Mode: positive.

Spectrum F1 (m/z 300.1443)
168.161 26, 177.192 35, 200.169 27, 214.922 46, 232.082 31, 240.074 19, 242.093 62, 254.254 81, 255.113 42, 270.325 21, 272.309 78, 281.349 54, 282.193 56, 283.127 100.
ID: Precursor loses C5H8 to 232.082. No formula scored well. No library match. Eluted at 30 s.

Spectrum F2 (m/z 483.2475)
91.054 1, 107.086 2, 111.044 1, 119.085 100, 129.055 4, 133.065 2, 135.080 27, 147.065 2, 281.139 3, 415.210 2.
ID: Low-mass fragments fit 135.080 C9H11O+, 119.085 C9H11+. Candidate ion formulas, none certain: C25H40O7P+ 0.10. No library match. Eluted at 217 s.

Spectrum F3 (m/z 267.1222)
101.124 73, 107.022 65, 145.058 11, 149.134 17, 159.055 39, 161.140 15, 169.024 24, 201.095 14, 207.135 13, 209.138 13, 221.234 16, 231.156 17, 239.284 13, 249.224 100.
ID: Low-mass fragments fit 161.140 C6H17N4O+. No formula scored well. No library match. Eluted at 264 s.

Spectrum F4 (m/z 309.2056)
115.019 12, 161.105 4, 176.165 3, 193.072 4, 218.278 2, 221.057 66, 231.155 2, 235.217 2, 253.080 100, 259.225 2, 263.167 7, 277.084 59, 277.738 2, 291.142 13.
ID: Composition C18H29O4+; not identified further. This scan alone may not settle the call. Much of the strong signal is not assigned to this ion. Eluted at 304 s.

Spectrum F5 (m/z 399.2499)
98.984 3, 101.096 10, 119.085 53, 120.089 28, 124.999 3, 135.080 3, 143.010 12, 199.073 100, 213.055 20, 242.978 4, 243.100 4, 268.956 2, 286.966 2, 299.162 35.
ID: Likely Tri(butoxyethyl)phosphate, CCCCOCCOP(=O)(OCCOCCCC)OCCOCCCC (C18H39O7P, [M+H]+). Eluted at 350 s.
Annotated peaks: 299.162: C12H28O6P+ (loss of C6H12O); 243.100: C8H20O6P+ (loss of C10H20O); 199.073: C6H16O5P+; 143.010: C2H8O5P+; 119.085: C9H11+; 101.096: C6H13O+
Structure candidates for C18H39O7P [M+H]+, most likely first: 87% Tri(butoxyethyl)phosphate, CCCCOCCOP(=O)(OCCOCCCC)OCCOCCCC; 13% not listed

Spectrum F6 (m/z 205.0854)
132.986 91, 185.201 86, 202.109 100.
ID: Ion formula probably C12H13O3+. Eluted at 400 s.

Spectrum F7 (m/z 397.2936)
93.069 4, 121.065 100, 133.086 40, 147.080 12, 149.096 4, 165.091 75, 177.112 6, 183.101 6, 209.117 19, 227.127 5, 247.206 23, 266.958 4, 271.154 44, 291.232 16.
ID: [M+H]+ of C23H40O5; a weak lead is nonoxynol 4, CCCCCCCCCc1ccc(OCCOCCOCCOCCO)cc1 or something close to it. Eluted at 417 s.
Annotated peaks: 291.232: C19H31O2+ (loss of C4H10O3); 271.154: C14H23O5+ (loss of C9H18); 247.206: C17H27O+ (loss of C6H14O4); 227.127: C12H19O4+ (loss of C11H22O); 209.117: C12H17O3+ (loss of C11H24O2); 183.101: C10H15O3+; 165.091: C10H13O2+; 147.080: C10H11O+; 121.065: C8H9O+; 93.069: C7H9+
Structure candidates for C23H40O5 [M+H]+, most likely first: 8% nonoxynol 4, CCCCCCCCCc1ccc(OCCOCCOCCOCCO)cc1; 6% CCCCCCC(C)(C)c1ccc(OCCOCCOCCOCCO)cc1; 86% not listed

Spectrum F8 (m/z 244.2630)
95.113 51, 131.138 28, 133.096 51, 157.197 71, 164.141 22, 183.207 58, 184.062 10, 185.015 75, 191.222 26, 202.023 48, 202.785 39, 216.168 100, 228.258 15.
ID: Ion formula probably C15H34NO+. This scan alone may not settle the call. Much of the strong signal is not assigned to this ion. Eluted at 438 s.

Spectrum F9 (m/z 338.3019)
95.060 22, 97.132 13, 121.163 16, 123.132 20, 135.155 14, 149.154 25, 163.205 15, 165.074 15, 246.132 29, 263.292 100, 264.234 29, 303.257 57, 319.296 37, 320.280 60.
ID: Low-mass fragments fit 95.060 C5H7N2+. No formula scored well. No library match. Eluted at 509 s.

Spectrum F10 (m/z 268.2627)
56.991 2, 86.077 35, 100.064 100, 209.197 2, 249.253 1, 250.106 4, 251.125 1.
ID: Ion formula probably C17H34NO+. This scan alone may not settle the call. Much of the strong signal is not assigned to this ion. Eluted at 558 s.

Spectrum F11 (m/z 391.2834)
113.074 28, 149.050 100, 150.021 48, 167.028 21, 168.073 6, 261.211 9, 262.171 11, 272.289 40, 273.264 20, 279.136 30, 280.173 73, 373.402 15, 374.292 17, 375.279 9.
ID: Ion formula probably C24H39O4+. This scan alone may not settle the call. Much of the strong signal is not assigned to this ion. Eluted at 618 s.

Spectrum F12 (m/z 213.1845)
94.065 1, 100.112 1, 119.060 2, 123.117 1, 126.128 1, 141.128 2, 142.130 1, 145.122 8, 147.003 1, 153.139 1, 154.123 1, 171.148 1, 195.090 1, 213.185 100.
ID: Ion formula probably C13H25O2+. Eluted at 631 s.
Annotated peaks: 213.185: C13H25O2+ precursor; 145.122: C8H17O2+ (loss of C5H8); 141.128: C9H17O+ (loss of C4H8O); 123.117: C9H15+ (loss of C4H10O2)
Structure candidates for C13H24O2 [M+H]+, most likely first: 13% cyclopentyl octanoate, CCCCCCCC(=O)OC1CCCC1; 4% cyclopentyl 6-methylheptanoate, CC(C)CCCCC(=O)OC1CCCC1; 83% not listed

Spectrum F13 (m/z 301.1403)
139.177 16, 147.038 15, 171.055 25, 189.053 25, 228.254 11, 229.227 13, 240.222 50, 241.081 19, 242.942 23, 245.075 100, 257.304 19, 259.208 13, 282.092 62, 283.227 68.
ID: Ion formula probably C16H22NaO4+. Eluted at 653 s.

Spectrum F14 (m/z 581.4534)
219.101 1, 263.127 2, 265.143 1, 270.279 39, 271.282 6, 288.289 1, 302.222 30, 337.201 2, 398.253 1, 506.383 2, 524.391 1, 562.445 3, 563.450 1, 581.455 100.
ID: Ion formula probably C36H62NaO4+. This ion alone may not settle the call. Eluted at 727 s.

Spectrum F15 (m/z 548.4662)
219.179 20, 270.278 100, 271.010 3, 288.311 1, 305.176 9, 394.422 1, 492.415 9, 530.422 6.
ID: Candidate ion formulas, none certain: C34H62NO4+ 0.63. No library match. Eluted at 874 s.

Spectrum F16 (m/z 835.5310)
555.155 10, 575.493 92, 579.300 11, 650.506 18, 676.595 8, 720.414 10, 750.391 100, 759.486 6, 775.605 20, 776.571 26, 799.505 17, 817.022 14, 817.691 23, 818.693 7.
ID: Ion formula probably C43H80O13P+. Eluted at 906 s.

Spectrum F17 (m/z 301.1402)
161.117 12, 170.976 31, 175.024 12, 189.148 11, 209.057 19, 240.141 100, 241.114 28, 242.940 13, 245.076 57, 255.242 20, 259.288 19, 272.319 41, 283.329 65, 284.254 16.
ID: Ion formula probably C16H22NaO4+. Eluted at 920 s.

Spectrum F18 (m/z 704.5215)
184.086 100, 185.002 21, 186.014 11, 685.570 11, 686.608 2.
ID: C38H75NO8P+; most likely C38H74NO8P as [M+H]+. No structure assigned. Likely class: Glycerophospholipids. This scan alone may not settle the call. Eluted at 962 s.

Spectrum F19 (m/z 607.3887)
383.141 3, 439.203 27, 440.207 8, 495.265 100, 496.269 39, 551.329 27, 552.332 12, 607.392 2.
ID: C38H56O4P+; most likely C38H55O4P as [M+H]+. No structure assigned. Likely class: Organic phosphoric acids and derivatives. Eluted at 1252 s.
Annotated peaks: 607.392: C38H56O4P+ precursor; 551.329: C34H48O4P+ (loss of C4H8); 495.265: C30H40O4P+ (loss of C8H16); 439.203: C26H32O4P+ (loss of C12H24)
Structure candidates for C38H55O4P [M+H]+, most likely first: 20% CC(C)(C)c1ccc(OP(=O)(Oc2ccc(C(C)(C)C)cc2C(C)(C)C)Oc2ccc(C(C)(C)C)cc2C(C)(C)C)cc1 (in silico); 80% not listed

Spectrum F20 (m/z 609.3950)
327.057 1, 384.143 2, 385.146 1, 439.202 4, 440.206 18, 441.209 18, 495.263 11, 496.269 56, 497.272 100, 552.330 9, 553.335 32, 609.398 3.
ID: Ion formula probably C38H56O4P+. The selected precursor is its M+2 isotope peak. Eluted at 1260 s.

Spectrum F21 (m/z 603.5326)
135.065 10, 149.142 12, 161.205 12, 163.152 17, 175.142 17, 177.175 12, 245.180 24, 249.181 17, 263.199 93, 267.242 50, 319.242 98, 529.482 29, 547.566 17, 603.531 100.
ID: Ion formula probably C39H71O4+. This scan alone may not settle the call. Eluted at 1263 s.

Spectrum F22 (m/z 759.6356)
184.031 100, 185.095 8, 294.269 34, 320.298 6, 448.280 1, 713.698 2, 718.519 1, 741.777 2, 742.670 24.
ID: C43H88N2O6P+; most likely C43H87N2O6P as [M+H]+. No structure assigned. Eluted at 1306 s.
Annotated peaks: 185.095: C13H13O+

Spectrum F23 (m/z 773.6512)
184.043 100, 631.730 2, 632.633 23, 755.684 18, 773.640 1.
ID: A weak lead: PE-Cer 42:1;O2, C44H89N2O6P, [M+H]+. Eluted at 1335 s.
Annotated peaks: 632.633: C42H82NO2+ (loss of C2H8NO4P)

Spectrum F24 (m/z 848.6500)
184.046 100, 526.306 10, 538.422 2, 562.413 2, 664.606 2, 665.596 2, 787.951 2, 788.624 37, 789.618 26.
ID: Ion formula probably C50H91NO7P+. This scan alone may not settle the call. Eluted at 1350 s.

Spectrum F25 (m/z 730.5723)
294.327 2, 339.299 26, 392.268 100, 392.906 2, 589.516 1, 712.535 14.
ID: Ion formula probably C41H81NO7P+. This scan alone may not settle the call. Eluted at 1369 s.

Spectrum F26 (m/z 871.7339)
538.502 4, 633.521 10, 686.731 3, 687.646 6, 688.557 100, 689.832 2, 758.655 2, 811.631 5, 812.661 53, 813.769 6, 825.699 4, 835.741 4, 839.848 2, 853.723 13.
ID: Precursor loses H2O to 853.723, C3H9N to 812.661. No formula scored well. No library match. Eluted at 1379 s.

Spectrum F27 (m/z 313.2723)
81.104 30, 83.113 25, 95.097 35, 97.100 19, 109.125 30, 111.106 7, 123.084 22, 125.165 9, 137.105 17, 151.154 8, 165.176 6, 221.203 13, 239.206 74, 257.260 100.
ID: Ion formula probably C19H37O3+. This scan alone may not settle the call. Much of the strong signal is not assigned to this ion. Eluted at 1387 s.

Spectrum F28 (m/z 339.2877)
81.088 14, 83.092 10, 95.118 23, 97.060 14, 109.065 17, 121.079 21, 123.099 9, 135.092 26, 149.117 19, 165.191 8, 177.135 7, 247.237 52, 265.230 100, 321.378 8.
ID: Composition C21H39O3+; not identified further. This scan alone may not settle the call. Much of the strong signal is not assigned to this ion. Eluted at 1396 s.

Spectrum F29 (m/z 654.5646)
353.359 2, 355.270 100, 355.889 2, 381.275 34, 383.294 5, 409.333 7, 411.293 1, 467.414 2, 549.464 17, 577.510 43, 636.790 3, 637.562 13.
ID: Ion formula probably C39H76NO6+. Eluted at 1427 s.

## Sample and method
Organism or sample type: Homo sapiens
Sample: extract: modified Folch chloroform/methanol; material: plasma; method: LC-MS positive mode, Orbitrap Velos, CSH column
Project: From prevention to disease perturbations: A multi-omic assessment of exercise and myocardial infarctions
